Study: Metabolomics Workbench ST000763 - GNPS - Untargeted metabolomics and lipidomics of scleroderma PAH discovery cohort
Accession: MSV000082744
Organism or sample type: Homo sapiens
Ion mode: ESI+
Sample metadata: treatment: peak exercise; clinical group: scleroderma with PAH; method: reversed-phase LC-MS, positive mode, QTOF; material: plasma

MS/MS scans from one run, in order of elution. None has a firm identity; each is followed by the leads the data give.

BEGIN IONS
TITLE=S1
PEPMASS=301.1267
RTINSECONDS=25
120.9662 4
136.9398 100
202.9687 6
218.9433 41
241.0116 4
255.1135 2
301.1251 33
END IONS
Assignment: Ion formula C13H18N4NaO3+; adduct and structure open. This ion alone may not settle the call. Some main peaks are unassigned, so the spectrum may be mixed.

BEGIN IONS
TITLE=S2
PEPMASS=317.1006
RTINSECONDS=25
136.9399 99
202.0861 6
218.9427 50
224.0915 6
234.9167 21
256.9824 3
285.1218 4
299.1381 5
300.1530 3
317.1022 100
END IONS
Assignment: Ion formula probably C13H18KN4O3+. This ion alone may not settle the call. Some main peaks are unassigned, so the spectrum may be mixed.

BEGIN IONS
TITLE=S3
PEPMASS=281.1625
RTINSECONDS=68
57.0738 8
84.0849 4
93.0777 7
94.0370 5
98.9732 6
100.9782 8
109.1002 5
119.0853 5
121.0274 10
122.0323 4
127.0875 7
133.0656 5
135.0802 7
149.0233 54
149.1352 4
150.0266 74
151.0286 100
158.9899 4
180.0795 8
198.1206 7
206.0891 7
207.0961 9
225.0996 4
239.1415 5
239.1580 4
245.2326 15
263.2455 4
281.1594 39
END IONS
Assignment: Small ions: 127.0875 C6H11N2O+, 119.0853 C9H11+.

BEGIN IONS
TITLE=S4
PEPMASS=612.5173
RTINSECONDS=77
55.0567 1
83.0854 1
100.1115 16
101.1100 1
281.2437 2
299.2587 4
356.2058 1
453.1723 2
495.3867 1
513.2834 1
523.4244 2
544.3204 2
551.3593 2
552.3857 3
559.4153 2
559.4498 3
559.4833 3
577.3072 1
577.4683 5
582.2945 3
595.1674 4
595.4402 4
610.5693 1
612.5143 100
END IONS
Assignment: Small ions: 100.1115 C6H14N+, 83.0854 C6H11+.

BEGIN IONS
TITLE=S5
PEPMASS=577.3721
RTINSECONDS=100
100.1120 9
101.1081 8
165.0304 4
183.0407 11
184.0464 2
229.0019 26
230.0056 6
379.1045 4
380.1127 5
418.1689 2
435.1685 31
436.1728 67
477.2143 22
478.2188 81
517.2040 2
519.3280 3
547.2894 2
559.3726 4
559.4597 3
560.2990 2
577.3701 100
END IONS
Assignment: Ion formula probably C28H58KO9+. This ion alone may not settle the call.

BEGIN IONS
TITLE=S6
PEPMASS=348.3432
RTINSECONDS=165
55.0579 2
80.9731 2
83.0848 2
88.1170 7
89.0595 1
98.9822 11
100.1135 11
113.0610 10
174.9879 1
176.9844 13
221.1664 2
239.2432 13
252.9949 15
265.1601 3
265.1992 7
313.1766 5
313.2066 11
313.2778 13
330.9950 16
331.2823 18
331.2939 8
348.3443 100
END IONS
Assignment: Small ions: 89.0595 C4H9O2+, 83.0848 C6H11+.

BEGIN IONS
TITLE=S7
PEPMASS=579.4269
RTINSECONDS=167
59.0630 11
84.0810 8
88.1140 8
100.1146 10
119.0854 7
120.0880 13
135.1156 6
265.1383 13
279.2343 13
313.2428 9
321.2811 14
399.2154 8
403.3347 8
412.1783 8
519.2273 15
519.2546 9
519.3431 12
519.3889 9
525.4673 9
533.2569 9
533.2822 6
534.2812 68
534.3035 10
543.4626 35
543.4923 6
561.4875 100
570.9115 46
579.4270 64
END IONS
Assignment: Small ions: 119.0854 C9H11+, 84.0810 C5H10N+.

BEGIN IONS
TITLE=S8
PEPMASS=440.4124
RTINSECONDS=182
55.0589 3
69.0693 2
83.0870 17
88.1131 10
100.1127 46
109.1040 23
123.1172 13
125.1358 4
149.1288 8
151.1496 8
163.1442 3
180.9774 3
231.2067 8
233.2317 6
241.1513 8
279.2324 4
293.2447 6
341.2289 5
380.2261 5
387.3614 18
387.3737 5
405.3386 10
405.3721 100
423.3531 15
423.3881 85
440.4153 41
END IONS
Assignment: Small ions: 123.1172 C9H15+, 100.1127 C6H14N+, 88.1131 C5H14N+.

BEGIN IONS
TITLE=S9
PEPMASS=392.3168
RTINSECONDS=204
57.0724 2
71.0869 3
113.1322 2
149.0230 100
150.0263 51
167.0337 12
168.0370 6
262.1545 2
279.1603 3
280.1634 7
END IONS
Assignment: Ion formula probably C24H42NO3+. This spectrum alone may not be enough to confirm it. Confidence 0.70.
Assigned peaks: m/z 149.0230 C8H5O3+

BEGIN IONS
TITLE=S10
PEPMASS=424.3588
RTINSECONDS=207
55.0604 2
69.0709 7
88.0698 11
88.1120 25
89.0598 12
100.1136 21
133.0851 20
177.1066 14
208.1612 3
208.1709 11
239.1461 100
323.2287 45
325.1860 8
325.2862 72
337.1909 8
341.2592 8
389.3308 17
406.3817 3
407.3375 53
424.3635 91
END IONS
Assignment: Small ions: 89.0598 C4H9O2+, 88.1120 C5H14N+, 69.0709 C5H9+.

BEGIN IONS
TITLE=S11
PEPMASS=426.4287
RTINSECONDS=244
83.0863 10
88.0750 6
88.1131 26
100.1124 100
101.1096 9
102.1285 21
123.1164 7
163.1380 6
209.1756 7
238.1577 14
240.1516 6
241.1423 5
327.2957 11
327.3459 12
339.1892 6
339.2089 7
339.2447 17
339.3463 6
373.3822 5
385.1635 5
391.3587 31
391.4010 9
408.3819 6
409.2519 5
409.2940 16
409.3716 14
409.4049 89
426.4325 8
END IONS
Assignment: Small ions: 123.1164 C9H15+, 102.1285 C6H16N+, 100.1124 C6H14N+, 88.1131 C5H14N+, 88.0750 C4H10NO+, 83.0863 C6H11+.

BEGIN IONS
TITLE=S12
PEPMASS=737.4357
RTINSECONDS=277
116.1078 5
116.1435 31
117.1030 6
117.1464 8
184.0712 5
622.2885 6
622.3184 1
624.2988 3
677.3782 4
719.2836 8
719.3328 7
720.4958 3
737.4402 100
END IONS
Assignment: Small ions: 117.1030 C5H13N2O+, 116.1435 C7H18N+, 116.1078 C6H14NO+.

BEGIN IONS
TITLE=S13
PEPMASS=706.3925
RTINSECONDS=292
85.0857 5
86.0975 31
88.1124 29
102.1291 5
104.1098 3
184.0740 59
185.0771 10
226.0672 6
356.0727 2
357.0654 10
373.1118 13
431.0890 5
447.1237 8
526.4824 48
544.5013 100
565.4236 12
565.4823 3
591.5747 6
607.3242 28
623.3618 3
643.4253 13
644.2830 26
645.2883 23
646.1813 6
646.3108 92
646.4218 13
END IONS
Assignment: Small ions: 88.1124 C5H14N+, 86.0975 C5H12N+.

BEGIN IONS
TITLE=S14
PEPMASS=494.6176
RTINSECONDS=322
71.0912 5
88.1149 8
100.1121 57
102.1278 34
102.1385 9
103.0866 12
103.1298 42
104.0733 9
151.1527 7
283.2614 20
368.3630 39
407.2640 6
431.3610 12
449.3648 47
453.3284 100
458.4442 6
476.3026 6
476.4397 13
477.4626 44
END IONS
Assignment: Small ions: 103.0866 C4H11N2O+, 102.1278 C6H16N+, 100.1121 C6H14N+.

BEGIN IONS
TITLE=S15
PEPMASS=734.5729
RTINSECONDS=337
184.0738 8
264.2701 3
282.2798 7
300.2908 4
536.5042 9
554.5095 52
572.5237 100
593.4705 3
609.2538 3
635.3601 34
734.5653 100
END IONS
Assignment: Losses from the precursor: C6H10O5 to 572.5237, C6H12O6 to 554.5095.

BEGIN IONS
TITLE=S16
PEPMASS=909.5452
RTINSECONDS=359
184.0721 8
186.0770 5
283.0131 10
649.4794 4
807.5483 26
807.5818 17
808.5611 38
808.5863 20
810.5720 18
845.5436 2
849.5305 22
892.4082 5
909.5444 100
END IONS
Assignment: Probably PI 38:4, C47H83O13P, as [M+Na]+. Confidence 0.79.
Assigned peaks: m/z 184.0721 C9H12O4+•; m/z 807.5483 C44H81NaO9P+; m/z 909.5444 C47H83NaO13P+ (precursor)

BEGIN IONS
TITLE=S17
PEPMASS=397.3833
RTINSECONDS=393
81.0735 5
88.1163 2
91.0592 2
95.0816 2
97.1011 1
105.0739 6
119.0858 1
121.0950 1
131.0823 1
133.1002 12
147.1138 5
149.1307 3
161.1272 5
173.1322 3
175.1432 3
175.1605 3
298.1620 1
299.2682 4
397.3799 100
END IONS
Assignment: Small ions: 173.1322 C13H17+, 119.0858 C9H11+.

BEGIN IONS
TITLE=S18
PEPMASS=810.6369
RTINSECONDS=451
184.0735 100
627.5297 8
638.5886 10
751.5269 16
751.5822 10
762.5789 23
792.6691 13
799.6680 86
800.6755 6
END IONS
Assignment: Ion formula probably C47H89NO7P+. Confidence 0.81.
Assigned peaks: m/z 184.0735 C5H15NO4P+; m/z 638.5886 C43H76NO2+; m/z 762.5789 C45H81NO6P+ loss of C2H8O

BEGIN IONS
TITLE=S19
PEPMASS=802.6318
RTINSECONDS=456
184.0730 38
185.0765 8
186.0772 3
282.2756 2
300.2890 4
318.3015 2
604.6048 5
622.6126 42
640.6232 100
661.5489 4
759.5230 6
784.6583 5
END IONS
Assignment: C45H89NO8P+; most likely C45H88NO8P as [M+H]+. No structure assigned. Confidence 0.80.
Assigned peaks: m/z 184.0730 C5H15NO4P+; m/z 300.2890 C18H38NO2+; m/z 604.6048 C40H78NO2+; m/z 622.6126 C40H80NO3+; m/z 640.6232 C40H82NO4+
